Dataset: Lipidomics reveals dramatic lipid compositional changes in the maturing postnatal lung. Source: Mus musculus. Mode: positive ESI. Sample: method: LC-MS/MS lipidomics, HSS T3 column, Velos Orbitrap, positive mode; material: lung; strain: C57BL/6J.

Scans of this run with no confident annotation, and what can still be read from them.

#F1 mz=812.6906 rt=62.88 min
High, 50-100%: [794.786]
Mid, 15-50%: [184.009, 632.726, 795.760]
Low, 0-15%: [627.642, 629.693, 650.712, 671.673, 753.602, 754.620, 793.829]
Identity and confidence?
Tentative composition C48H94NO8+. This ion alone may not settle the call. Much of the strong signal is not assigned to this ion.

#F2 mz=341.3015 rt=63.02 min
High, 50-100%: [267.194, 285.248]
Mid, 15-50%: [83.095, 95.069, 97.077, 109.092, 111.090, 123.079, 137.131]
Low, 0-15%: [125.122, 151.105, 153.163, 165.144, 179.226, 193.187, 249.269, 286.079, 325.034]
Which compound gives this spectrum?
Ion formula C21H41O3+; adduct and structure open. This scan alone may not settle the call. Much of the strong signal is not assigned to this ion.

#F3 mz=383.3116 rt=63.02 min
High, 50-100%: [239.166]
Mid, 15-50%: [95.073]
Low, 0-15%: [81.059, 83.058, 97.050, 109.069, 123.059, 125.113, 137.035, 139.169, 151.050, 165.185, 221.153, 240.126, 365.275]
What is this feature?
Ion formula C23H43O4+; adduct and structure open. This scan alone may not settle the call.
